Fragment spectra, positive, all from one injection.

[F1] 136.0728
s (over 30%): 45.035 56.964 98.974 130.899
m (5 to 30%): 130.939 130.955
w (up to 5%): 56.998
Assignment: Composition C6H11NNaO+; not identified further. Another ion of the same compound would help confirm this. Much of the strong signal is not assigned to this ion. It comes off at 0.9 min.

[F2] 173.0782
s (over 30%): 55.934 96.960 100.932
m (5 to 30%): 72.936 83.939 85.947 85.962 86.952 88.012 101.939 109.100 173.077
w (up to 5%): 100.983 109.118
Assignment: Likely inorganic or metal-containing ion. Estimated probability 0.80. It comes off at 1.0 min.

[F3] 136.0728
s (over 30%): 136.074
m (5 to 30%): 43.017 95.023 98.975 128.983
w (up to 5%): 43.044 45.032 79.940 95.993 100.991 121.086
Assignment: Composition C6H11NNaO+; not identified further. Another ion of the same compound would help confirm this. It comes off at 0.9 min.

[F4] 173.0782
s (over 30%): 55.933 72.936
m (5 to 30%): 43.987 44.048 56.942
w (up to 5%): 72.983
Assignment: Likely inorganic or metal-containing ion. Estimated probability 0.80. It comes off at 0.8 min.

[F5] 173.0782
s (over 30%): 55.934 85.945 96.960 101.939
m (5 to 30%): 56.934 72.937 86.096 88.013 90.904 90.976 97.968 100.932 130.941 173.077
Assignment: Likely inorganic or metal-containing ion. Estimated probability 0.80. It comes off at 1.0 min.

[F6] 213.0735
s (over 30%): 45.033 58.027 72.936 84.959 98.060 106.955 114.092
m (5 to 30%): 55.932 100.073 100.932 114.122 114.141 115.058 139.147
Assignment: By mass alone: 58.027 C2H4NO+, 45.033 C2H5O+. It comes off at 1.1 min.

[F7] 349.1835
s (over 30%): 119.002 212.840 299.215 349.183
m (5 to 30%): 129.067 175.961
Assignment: Composition C14H30NaO8+; not identified further. Another ion of the same compound would help confirm this. Much of the strong signal is not assigned to this ion. It comes off at 1.0 min.

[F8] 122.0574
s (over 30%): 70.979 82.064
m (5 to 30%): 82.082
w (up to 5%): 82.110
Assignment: Tentative composition C5H9NNaO+. Estimated probability 0.58. It comes off at 0.8 min.
Fragment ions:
m/z 82.064 C5H8N+ (loss of HNaO)

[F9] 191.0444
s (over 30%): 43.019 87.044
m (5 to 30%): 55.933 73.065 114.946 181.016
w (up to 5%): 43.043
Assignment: Tentative composition C9H7N2O3+. It comes off at 1.0 min.

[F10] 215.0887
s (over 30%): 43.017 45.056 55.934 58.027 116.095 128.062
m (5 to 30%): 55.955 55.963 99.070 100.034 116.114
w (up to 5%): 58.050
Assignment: By mass alone: 58.027 C2H4NO+, 43.017 C2H3O+. It comes off at 0.9 min.

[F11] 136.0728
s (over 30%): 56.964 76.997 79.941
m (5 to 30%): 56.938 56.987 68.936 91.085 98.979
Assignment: Composition C6H11NNaO+; not identified further. Another ion of the same compound would help confirm this. Much of the strong signal is not assigned to this ion. It comes off at 0.9 min.

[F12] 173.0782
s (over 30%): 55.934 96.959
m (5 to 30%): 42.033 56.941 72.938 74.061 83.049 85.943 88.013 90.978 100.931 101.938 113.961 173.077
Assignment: Likely inorganic or metal-containing ion. Estimated probability 0.80. It comes off at 1.1 min.

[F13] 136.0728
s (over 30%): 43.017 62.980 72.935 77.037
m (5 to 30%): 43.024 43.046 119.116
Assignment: Composition C6H11NNaO+; not identified further. Another ion of the same compound would help confirm this. Much of the strong signal is not assigned to this ion. It comes off at 0.8 min.

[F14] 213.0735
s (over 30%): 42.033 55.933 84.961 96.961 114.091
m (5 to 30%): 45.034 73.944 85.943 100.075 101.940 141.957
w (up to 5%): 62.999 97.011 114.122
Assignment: By mass alone: 45.034 C2H5O+, 42.033 C2H4N+. It comes off at 1.1 min.

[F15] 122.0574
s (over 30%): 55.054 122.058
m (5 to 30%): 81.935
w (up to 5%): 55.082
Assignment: Tentative composition C5H9NNaO+. Estimated probability 0.60. It comes off at 0.9 min.
Structure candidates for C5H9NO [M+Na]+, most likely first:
1-Formylpyrrolidine, O=CN1CCCC1: 0.32
other: 0.68
Fragment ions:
m/z 55.054 C4H7+ (loss of CH2NNaO)
m/z 122.058 C5H9NNaO+ (precursor)

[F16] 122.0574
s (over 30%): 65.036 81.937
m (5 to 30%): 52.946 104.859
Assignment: Tentative composition C5H9NNaO+. Much of the strong signal is not assigned to this ion. It comes off at 1.2 min.

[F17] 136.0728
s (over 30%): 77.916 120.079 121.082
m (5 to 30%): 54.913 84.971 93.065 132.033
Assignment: Composition C6H11NNaO+; not identified further. Another ion of the same compound would help confirm this. Much of the strong signal is not assigned to this ion. It comes off at 0.8 min.

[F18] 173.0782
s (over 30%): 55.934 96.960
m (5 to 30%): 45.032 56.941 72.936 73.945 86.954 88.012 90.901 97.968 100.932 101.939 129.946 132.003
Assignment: Likely inorganic or metal-containing ion. Estimated probability 0.80. It comes off at 1.1 min.

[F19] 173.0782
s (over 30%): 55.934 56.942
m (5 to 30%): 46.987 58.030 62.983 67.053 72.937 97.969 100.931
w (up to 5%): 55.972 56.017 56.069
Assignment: Likely inorganic or metal-containing ion. Estimated probability 0.80. It comes off at 1.1 min.

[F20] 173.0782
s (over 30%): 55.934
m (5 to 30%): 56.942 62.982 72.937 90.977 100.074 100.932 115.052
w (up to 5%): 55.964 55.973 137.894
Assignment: Likely inorganic or metal-containing ion. Estimated probability 0.80. It comes off at 0.7 min.

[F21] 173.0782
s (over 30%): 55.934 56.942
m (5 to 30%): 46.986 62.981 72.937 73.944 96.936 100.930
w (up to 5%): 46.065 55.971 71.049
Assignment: Likely inorganic or metal-containing ion. Estimated probability 0.80. It comes off at 0.8 min.

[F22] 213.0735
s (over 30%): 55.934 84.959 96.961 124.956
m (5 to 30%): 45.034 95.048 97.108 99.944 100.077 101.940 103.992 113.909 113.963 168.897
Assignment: By mass alone: 45.034 C2H5O+. It comes off at 1.1 min.

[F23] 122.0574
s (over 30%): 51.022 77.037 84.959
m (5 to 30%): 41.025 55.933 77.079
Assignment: Tentative composition C5H9NNaO+. This scan alone may not settle the call. Estimated probability 0.68. It comes off at 1.1 min.
Fragment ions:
m/z 51.022 C4H3+ (loss of CH6NNaO)

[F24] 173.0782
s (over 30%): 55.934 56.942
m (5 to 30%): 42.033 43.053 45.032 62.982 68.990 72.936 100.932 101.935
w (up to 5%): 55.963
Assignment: Likely inorganic or metal-containing ion. Estimated probability 0.80. It comes off at 1.0 min.

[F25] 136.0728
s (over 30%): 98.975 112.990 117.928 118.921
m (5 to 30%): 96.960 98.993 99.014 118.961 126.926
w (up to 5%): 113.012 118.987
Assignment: Composition C6H11NNaO+; not identified further. Another ion of the same compound would help confirm this. Much of the strong signal is not assigned to this ion. It comes off at 1.0 min.

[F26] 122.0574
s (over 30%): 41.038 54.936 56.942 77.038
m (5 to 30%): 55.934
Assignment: Tentative composition C5H9NNaO+. Much of the strong signal is not assigned to this ion. It comes off at 0.9 min.

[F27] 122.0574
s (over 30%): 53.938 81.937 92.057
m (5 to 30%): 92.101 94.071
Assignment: Tentative composition C5H9NNaO+. This scan alone may not settle the call. Much of the strong signal is not assigned to this ion. It comes off at 1.1 min.

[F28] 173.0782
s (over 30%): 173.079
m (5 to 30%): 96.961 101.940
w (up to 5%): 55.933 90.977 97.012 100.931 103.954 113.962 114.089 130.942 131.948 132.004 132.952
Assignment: Likely inorganic or metal-containing ion. Estimated probability 0.80. It comes off at 1.0 min.

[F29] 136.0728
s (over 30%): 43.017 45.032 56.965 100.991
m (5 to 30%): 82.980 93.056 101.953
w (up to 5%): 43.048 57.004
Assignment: Composition C6H11NNaO+; not identified further. Another ion of the same compound would help confirm this. Much of the strong signal is not assigned to this ion. It comes off at 0.8 min.

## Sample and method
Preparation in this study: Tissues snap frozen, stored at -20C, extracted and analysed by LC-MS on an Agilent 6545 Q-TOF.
Sample metadata: material: thapsigargicin; run type: standard
Study: Thapsia Chemical Defense
Accession: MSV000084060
